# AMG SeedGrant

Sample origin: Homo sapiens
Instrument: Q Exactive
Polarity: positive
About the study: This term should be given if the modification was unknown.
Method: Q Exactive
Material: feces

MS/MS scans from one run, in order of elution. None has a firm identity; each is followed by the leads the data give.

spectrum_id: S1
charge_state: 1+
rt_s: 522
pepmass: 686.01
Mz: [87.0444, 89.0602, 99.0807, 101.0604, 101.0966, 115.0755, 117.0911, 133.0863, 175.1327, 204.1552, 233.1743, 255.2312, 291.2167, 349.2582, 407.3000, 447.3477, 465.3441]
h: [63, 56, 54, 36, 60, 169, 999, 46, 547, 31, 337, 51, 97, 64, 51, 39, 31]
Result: By mass alone: 117.0911 C6H13O2+, 115.0755 C6H11O2+, 101.0966 C6H13O+, 99.0807 C6H11O+, 89.0602 C4H9O2+, 87.0444 C4H7O2+. No formula scored well. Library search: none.

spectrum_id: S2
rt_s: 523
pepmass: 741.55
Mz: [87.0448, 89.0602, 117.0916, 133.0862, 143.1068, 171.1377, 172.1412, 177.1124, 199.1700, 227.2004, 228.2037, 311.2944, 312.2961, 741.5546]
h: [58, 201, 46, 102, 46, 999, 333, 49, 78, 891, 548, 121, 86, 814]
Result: By mass alone: 171.1377 C10H19O2+, 89.0602 C4H9O2+. Commonly read as 89.0602 (polyethylene glycol unit), though other structures fit. No formula scored well. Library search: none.

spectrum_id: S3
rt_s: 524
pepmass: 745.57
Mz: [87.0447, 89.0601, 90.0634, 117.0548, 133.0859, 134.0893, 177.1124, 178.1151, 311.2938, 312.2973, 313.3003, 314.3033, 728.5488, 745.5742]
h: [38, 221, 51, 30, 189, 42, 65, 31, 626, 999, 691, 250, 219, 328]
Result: By mass alone: 89.0601 C4H9O2+. Commonly read as 89.0601 (polyethylene glycol unit), though other structures fit. No formula scored well. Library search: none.

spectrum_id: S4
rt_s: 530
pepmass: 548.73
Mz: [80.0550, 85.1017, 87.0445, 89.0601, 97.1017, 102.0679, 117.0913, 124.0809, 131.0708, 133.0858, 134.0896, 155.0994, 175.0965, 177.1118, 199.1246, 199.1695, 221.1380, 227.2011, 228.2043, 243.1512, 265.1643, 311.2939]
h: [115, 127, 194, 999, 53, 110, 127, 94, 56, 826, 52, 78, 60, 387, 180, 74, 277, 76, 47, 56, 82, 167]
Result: By mass alone: 131.0708 C6H11O3+, 117.0913 C6H13O2+, 97.1017 C7H13+, 89.0601 C4H9O2+, 87.0445 C4H7O2+, 85.1017 C6H13+. Commonly read as 89.0601 (polyethylene glycol unit), though other structures fit. No formula scored well. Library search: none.

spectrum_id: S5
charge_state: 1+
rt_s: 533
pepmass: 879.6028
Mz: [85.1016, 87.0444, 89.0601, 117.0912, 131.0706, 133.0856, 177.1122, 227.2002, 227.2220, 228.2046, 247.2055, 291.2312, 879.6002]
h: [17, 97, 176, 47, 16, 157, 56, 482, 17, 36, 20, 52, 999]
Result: By mass alone: 117.0912 C6H13O2+, 89.0601 C4H9O2+, 87.0444 C4H7O2+. Commonly read as 89.0601 (polyethylene glycol unit), though other structures fit. No formula scored well. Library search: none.

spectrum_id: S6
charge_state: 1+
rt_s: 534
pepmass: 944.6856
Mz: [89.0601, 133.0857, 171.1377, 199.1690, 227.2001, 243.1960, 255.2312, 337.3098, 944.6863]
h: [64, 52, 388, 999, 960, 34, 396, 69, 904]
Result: By mass alone: 89.0601 C4H9O2+. No formula scored well. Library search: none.

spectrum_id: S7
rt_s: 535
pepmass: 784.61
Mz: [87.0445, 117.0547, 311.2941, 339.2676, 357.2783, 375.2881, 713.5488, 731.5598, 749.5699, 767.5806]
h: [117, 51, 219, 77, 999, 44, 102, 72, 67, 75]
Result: By mass alone: 117.0547 C5H9O3+, 87.0445 C4H7O2+. No formula scored well. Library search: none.

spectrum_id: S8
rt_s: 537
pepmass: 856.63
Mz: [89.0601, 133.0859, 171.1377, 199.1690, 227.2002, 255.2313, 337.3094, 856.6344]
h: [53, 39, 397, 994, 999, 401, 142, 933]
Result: By mass alone: 171.1377 C10H19O2+, 89.0601 C4H9O2+. No formula scored well. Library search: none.

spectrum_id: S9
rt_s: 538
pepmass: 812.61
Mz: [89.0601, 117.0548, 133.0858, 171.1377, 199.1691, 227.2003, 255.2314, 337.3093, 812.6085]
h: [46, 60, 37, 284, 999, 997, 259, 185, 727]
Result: By mass alone: 171.1377 C10H19O2+, 117.0548 C5H9O3+. No formula scored well. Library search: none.

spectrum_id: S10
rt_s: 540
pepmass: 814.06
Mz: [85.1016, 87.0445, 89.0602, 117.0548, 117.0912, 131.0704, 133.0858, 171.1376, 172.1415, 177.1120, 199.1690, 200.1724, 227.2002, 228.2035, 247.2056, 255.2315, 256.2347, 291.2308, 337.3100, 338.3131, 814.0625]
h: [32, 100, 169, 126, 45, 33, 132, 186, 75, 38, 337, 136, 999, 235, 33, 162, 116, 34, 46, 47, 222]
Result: By mass alone: 117.0548 C5H9O3+, 89.0602 C4H9O2+, 87.0445 C4H7O2+. Commonly read as 89.0602 (polyethylene glycol unit), though other structures fit. No formula scored well. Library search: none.

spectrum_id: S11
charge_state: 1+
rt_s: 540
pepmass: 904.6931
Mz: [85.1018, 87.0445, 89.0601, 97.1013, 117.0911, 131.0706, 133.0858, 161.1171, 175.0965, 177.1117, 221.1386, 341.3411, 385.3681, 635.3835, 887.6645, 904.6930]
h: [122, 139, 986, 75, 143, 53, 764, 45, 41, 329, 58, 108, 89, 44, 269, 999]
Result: By mass alone: 131.0706 C6H11O3+, 117.0911 C6H13O2+, 97.1013 C7H13+, 89.0601 C4H9O2+, 87.0445 C4H7O2+, 85.1018 C6H13+. Commonly read as 89.0601 (polyethylene glycol unit), though other structures fit. No formula scored well. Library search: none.

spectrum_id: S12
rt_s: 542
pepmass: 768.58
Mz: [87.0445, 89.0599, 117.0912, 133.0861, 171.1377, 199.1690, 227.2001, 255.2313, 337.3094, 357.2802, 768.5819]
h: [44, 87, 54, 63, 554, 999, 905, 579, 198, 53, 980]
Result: By mass alone: 171.1377 C10H19O2+, 117.0912 C6H13O2+, 89.0599 C4H9O2+. No formula scored well. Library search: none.

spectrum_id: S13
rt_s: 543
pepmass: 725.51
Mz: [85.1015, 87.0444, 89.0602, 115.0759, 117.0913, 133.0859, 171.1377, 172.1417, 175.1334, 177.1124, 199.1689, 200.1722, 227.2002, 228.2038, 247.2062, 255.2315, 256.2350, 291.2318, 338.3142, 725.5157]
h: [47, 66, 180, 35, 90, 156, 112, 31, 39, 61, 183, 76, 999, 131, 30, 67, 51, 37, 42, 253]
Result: By mass alone: 171.1377 C10H19O2+, 117.0913 C6H13O2+, 89.0602 C4H9O2+, 87.0444 C4H7O2+. Commonly read as 89.0602 (polyethylene glycol unit), though other structures fit. No formula scored well. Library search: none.

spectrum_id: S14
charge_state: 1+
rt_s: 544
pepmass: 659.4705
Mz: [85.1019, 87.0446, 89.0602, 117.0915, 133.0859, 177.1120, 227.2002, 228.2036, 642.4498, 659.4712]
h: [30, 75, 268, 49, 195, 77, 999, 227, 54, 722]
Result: By mass alone: 89.0602 C4H9O2+, 87.0446 C4H7O2+. Commonly read as 89.0602 (polyethylene glycol unit), though other structures fit. No formula scored well. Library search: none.

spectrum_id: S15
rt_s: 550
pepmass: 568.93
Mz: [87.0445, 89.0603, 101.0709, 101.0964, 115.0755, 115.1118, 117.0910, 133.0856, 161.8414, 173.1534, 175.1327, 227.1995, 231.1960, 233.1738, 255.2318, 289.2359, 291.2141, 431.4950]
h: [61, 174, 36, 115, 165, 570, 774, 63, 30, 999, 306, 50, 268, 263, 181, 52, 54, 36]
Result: By mass alone: 173.1534 C10H21O2+, 117.0910 C6H13O2+, 115.1118 C7H15O+, 115.0755 C6H11O2+, 101.0964 C6H13O+, 89.0603 C4H9O2+, 87.0445 C4H7O2+. Commonly read as 89.0603 (polyethylene glycol unit), though other structures fit. No formula scored well. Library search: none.

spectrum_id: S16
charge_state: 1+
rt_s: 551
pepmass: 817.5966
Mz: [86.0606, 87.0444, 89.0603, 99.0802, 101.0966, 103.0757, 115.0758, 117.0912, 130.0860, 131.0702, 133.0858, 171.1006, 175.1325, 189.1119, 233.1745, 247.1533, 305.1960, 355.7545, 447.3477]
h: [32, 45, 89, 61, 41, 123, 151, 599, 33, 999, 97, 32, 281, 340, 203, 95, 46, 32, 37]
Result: By mass alone: 131.0702 C6H11O3+, 117.0912 C6H13O2+, 115.0758 C6H11O2+, 103.0757 C5H11O2+, 99.0802 C6H11O+, 89.0603 C4H9O2+. No formula scored well. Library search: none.

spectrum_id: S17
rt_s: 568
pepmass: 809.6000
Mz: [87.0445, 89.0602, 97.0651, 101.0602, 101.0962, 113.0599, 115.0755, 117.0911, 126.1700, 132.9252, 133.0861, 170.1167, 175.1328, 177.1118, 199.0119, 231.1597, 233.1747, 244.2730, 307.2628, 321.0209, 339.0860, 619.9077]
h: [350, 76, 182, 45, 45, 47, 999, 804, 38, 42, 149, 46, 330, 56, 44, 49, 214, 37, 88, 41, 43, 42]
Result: By mass alone: 117.0911 C6H13O2+, 115.0755 C6H11O2+, 97.0651 C6H9O+, 89.0602 C4H9O2+, 87.0445 C4H7O2+. No formula scored well. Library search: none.

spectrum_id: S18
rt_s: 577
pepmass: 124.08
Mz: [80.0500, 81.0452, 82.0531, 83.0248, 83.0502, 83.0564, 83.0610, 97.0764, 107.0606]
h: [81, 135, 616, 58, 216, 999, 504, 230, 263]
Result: No formula scored well. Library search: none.

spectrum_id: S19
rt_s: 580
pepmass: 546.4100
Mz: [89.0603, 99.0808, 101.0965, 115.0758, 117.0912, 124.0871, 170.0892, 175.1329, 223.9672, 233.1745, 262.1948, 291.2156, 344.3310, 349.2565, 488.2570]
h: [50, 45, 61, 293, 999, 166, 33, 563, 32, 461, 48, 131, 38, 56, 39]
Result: By mass alone: 124.0871 C6H10N3+, 117.0912 C6H13O2+, 115.0758 C6H11O2+, 101.0965 C6H13O+, 89.0603 C4H9O2+. No formula scored well. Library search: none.

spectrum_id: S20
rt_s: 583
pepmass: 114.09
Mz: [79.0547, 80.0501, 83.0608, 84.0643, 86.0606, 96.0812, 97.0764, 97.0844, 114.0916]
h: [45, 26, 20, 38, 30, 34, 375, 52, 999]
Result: By mass alone: 96.0812 C6H10N+, 86.0606 C4H8NO+, 83.0608 C4H7N2+. No formula scored well. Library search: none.

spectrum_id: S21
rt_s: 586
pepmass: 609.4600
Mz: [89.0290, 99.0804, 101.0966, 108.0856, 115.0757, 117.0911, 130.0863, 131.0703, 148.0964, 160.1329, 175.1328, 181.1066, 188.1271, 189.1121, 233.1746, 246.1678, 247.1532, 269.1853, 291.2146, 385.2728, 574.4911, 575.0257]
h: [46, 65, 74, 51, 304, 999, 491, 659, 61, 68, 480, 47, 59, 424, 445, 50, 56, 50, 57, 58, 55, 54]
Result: By mass alone: 160.1329 C8H18NO2+, 148.0964 C6H14NO3+, 131.0703 C6H11O3+, 130.0863 C6H12NO2+, 117.0911 C6H13O2+, 115.0757 C6H11O2+, 101.0966 C6H13O+, 99.0804 C6H11O+. No formula scored well. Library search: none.

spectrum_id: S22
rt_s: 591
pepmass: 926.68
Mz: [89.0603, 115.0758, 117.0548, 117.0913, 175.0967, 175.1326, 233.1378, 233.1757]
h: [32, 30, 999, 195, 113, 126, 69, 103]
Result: By mass alone: 117.0913 C6H13O2+, 117.0548 C5H9O3+. No formula scored well. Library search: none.
